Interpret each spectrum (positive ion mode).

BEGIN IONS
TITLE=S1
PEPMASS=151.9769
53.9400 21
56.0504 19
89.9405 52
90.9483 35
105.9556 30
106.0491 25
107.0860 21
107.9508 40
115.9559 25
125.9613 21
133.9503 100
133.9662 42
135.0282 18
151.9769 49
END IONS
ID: Mass differences fit H2O to 133.9662, 2 H2O to 115.9559. No confident formula. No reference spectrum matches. Retention 1.4 min.

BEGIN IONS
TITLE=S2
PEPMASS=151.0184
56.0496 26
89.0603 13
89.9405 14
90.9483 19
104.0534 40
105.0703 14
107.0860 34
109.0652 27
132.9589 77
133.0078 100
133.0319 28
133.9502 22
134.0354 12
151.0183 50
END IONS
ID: Mass differences fit H2O to 133.0078. Small ions: 56.0496 C3H6N+. No confident formula. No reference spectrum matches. Retention 1.4 min.

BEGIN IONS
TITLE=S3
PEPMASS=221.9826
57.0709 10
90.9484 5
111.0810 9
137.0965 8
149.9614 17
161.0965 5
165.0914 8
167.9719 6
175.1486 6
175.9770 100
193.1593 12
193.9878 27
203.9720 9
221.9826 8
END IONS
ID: Likely iron adduct ion: FeC5H10O6+. Estimated probability 0.89. Retention 1.7 min.

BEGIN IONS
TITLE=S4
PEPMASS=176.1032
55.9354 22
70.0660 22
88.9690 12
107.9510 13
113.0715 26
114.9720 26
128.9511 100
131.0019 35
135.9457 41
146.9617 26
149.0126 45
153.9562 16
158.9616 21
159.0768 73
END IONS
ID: Composition C6H14N3O3+; not identified further. Some main peaks are unassigned, so the spectrum may be mixed. Retention 2.0 min.

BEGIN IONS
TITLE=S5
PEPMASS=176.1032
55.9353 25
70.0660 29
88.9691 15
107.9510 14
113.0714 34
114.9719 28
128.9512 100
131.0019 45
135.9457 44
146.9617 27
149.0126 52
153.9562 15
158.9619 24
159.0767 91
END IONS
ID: Composition C6H14N3O3+; not identified further. Some main peaks are unassigned, so the spectrum may be mixed. Retention 2.6 min.

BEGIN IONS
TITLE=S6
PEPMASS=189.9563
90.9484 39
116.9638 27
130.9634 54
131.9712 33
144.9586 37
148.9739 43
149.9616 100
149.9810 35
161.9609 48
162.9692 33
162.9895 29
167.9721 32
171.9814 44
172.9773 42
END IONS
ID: Reads as inorganic or metal-containing ion. Estimated probability 0.65. Retention 1.7 min.

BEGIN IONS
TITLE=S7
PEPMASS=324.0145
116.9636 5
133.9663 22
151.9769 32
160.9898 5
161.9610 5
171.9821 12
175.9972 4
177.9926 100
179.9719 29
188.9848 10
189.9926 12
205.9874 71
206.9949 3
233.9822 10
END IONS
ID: Reads as inorganic or metal-containing ion. Estimated probability 0.80. Retention 1.4 min.

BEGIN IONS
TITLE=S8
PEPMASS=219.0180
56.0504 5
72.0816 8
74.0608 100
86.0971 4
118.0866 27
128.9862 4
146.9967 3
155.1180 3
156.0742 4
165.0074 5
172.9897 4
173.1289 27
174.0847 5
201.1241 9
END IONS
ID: No confident formula. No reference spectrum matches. Retention 1.4 min.

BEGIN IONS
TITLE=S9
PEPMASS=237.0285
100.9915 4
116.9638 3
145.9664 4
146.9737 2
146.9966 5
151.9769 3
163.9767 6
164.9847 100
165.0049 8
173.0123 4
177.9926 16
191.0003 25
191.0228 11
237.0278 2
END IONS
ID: Reads as metal adduct ion. Estimated probability 0.67. Retention 1.4 min.

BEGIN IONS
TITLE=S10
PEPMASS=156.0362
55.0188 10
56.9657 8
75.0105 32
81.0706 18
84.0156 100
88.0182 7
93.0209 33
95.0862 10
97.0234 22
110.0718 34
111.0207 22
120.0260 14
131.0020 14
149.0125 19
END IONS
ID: Small ions: 81.0706 C6H9+. No confident formula. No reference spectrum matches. Retention 1.4 min.

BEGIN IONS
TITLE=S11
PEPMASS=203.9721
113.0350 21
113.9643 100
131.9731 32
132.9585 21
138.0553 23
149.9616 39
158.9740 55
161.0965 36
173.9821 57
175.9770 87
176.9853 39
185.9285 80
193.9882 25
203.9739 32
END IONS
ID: Reads as inorganic or metal-containing ion. Estimated probability 0.80. Retention 1.7 min.

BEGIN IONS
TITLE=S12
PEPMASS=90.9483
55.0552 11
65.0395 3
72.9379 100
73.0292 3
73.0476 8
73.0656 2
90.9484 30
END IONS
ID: Mass differences fit H2O to 72.9379. No confident formula. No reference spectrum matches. Retention 1.5 min.

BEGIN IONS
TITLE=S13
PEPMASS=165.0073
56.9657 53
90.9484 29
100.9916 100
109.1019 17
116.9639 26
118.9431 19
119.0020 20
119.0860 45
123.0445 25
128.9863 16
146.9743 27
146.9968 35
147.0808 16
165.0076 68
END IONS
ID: Likely calcium adduct ion: CaC4H8NO2Na+. Estimated probability 0.52. Retention 1.4 min.

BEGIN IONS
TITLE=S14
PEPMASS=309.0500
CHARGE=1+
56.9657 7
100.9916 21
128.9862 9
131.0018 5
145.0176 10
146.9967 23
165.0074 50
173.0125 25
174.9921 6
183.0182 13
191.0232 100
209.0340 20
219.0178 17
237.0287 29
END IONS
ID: Reads as metal adduct ion. Estimated probability 0.65. Retention 1.5 min.

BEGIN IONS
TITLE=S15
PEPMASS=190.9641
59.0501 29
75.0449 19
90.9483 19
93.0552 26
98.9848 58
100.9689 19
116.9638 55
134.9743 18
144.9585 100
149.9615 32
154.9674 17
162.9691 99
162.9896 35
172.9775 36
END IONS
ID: Reads as inorganic or metal-containing ion. Estimated probability 0.80. Retention 1.5 min.

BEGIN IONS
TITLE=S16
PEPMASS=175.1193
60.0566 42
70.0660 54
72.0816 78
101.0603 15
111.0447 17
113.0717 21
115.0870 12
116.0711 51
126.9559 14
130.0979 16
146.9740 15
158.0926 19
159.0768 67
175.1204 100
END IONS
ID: [M+H]+ of C6H14N4O2, probably Arginine, NC(N)=NCCCC(N)C(=O)O. Class: Carboxylic acids and derivatives. Estimated probability 0.81. Retention 1.0 min.
Structure candidates for C6H14N4O2 [M+H]+, most likely first: Arginine, NC(N)=NCCCC(N)C(=O)O, p=81%; none of these, p=19%
Annotated peaks: 175.1204 C6H15N4O2+ (precursor); 158.0926 C6H12N3O2+ (NH3 lost); 130.0979 C5H12N3O+ (CH3NO lost); 116.0711 C5H10NO2+ (piece *CCCC(N)C(=O)O); 115.0870 C5H11N2O+ (CH4N2O lost); 113.0717 C5H9N2O+ (CH6N2O lost); 72.0816 C4H10N+ (C2H5N3O2 lost); 70.0660 C4H8N+ (C2H7N3O2 lost)

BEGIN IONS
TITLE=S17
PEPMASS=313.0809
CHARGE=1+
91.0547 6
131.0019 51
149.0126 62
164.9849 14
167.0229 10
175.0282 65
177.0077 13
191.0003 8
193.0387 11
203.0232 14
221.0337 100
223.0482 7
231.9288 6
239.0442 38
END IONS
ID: Reads as metal adduct ion. This scan alone may not settle the call. Estimated probability 0.81. Retention 1.5 min.

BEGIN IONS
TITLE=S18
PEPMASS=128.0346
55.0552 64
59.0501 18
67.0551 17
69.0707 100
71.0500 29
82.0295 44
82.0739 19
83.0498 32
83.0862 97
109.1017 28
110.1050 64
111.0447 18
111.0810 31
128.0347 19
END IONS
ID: Ion formula probably C5H6NO3+. The call may need more than this one scan. Some main peaks are unassigned, so the spectrum may be mixed. Retention 1.1 min.

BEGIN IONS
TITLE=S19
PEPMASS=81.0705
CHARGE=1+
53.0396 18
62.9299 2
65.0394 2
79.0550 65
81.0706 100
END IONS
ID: Composition C6H9+; not identified further. Retention 2.0 min.

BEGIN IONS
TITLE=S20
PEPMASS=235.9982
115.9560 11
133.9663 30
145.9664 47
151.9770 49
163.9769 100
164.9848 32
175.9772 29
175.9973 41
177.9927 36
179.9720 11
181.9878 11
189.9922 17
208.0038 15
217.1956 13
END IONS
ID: Reads as inorganic or metal-containing ion. Estimated probability 0.80. Retention 1.7 min.

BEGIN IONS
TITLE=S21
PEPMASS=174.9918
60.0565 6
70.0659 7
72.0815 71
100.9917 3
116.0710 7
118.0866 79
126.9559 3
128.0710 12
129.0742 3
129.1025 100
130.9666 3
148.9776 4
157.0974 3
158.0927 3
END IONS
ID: No confident formula. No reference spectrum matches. Retention 1.5 min.

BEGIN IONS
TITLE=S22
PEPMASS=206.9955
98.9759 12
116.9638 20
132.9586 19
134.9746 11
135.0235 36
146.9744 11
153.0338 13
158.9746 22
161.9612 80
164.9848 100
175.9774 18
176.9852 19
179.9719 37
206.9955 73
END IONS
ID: Reads as inorganic or metal-containing ion. Estimated probability 0.80. Retention 1.6 min.

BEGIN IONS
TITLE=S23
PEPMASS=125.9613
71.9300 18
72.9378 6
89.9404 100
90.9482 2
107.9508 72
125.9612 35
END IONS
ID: Reads as inorganic or metal-containing ion. Estimated probability 0.80. Retention 1.3 min.

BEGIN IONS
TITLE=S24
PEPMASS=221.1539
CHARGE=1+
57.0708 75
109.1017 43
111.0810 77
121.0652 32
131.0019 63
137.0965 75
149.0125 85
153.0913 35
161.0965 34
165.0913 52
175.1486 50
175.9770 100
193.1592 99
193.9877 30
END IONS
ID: Composition C14H21O2+; not identified further. Estimated probability 1.00. Retention 1.5 min.
Annotated peaks: 193.1592 C13H21O+ (CO lost); 175.1486 C13H19+ (CH2O2 lost); 165.0913 C10H13O2+ (C4H8 lost); 161.0965 C11H13O+ (C3H8O lost); 153.0913 C9H13O2+ (C5H8 lost); 137.0965 C9H13O+ (C5H8O lost); 121.0652 C8H9O+ (C6H12O lost); 111.0810 C7H11O+ (C7H10O lost); 109.1017 C8H13+ (C6H8O2 lost); 57.0708 C4H9+ (C10H12O2 lost)

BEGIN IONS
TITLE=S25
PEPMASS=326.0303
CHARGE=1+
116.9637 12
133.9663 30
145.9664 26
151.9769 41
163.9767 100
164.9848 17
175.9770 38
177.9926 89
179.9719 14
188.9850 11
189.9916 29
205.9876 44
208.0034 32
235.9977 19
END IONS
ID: Reads as inorganic or metal-containing ion. Estimated probability 0.80. Retention 1.4 min.

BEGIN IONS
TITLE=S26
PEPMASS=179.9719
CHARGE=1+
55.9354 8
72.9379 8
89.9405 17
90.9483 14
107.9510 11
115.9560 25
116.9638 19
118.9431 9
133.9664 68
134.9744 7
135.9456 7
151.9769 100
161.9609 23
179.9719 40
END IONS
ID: Reads as inorganic or metal-containing ion. Estimated probability 0.80. Retention 1.4 min.

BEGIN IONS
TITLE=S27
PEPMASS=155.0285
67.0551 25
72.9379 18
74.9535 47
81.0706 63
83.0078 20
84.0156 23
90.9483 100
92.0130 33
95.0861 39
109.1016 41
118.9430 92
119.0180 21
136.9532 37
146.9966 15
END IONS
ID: Small ions: 67.0551 C5H7+. No confident formula. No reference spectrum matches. Retention 1.4 min.

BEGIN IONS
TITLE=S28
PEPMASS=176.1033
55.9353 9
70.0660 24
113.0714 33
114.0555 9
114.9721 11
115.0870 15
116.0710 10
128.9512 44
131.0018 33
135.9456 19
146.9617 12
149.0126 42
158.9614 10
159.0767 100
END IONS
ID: [M+H]+ of C6H13N3O3; best candidate, uncertain: Citrulline, NC(=O)NCCCC(N)C(=O)O. This scan alone may not settle the call. Estimated probability 0.54. Retention 1.1 min.
Structure candidates for C6H13N3O3 [M+H]+, most likely first: Citrulline, NC(=O)NCCCC(N)C(=O)O, p=54%; none of these, p=46%
Annotated peaks: 159.0767 C6H11N2O3+ (NH3 lost); 116.0710 C5H10NO2+ (CH4N2O lost); 115.0870 C5H11N2O+ (CH3NO2 lost); 114.0555 C5H8NO2+ (CH6N2O lost); 113.0714 C5H9N2O+ (CH5NO2 lost); 70.0660 C4H8N+ (C2H6N2O3 lost)

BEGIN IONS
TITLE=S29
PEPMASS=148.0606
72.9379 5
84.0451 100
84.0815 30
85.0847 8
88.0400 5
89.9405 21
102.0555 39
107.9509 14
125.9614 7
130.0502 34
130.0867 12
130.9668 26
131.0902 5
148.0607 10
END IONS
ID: [M+H]+ of C5H9NO4, probably glutamic acid, NC(CCC(=O)O)C(=O)O. Class: Carboxylic acids and derivatives. This scan alone may not settle the call. Estimated probability 0.89. Retention 2.4 min.
Structure candidates for C5H9NO4 [M+H]+, most likely first: glutamic acid, NC(CCC(=O)O)C(=O)O, p=89%; none of these, p=11%
Annotated peaks: 148.0607 C5H10NO4+ (precursor); 130.0502 C5H8NO3+ (H2O lost); 102.0555 C4H8NO2+ (CH2O2 lost); 88.0400 C3H6NO2+ (C2H4O2 lost); 84.0451 C4H6NO+ (CH2O2 + H2O lost)

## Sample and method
Species: Mus musculus
Instrument: Q-Exactive
Study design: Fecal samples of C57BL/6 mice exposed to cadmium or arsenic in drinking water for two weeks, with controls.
Strain: C57BL/6
Method: nanoLC Q-Exactive positive DDA
Material: feces
Time: 2 weeks exposure
Medium: drinking water
Title: Fecal samples of mice exposed to heavy metals
MassIVE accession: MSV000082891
